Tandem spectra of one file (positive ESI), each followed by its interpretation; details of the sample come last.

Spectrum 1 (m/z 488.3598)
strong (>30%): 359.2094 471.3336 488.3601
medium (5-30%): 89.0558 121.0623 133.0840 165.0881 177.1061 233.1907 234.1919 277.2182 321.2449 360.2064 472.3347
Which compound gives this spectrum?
[M+NH4]+ of C26H46O7, probably CC(C)(C)CC(C)(C)c1ccc(OCCOCCOCCOCCOCCOCCO)cc1. Likely class: Benzene and substituted derivatives. Eluted at 11.5 min.
Candidates for C26H46O7 [M+NH4]+, with the chance of each: CC(C)(C)CC(C)(C)c1ccc(OCCOCCOCCOCCOCCOCCO)cc1 0.76; something else 0.24
Annotated peaks: m/z 488.3601 C26H50NO7+ precursor; m/z 471.3336 C26H47O7+ (NH3 lost); m/z 233.1907 C16H25O+ (*CCOc1ccc(C(C)(C)CC(C)(C)C)cc1)

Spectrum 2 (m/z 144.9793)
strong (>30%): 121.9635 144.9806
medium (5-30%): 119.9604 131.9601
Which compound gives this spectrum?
Reads as inorganic or metal-containing ion. Eluted at 11.5 min.

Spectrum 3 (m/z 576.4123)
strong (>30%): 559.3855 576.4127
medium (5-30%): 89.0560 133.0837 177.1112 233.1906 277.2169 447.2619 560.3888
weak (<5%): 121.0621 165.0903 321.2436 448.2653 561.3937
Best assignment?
[M+NH4]+ of C30H54O9, probably Anapoe-X-114, CC(C)(C)CC(C)(C)c1ccc(OCCOCCOCCOCCOCCOCCOCCOCCO)cc1. Likely class: Benzene and substituted derivatives. Eluted at 11.5 min.
Candidates for C30H54O9 [M+NH4]+, with the chance of each: Anapoe-X-114, CC(C)(C)CC(C)(C)c1ccc(OCCOCCOCCOCCOCCOCCOCCOCCO)cc1 0.75; CCCCCCCCc1ccc(OCCOCCOCCOCCOCCOCCOCCOCCO)cc1 0.04; something else 0.21
Annotated peaks: m/z 576.4127 C30H58NO9+ precursor; m/z 559.3855 C30H55O9+ (NH3 lost); m/z 277.2169 C18H29O2+ (*CCOCCOc1ccc(C(C)(C)CC(C)(C)C)cc1); m/z 233.1906 C16H25O+ (*CCOc1ccc(C(C)(C)CC(C)(C)C)cc1); m/z 177.1112 C8H17O4+ (*CCOCCOCCOCCO); m/z 165.0903 C10H13O2+

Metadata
Source: Citrus sinensis
Acquired on: maXis 4G
Extract: ethanol (100%)
Material: leaf
Project: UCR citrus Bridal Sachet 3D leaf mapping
Keywords: citrus, orange, HLB, greening, leaf
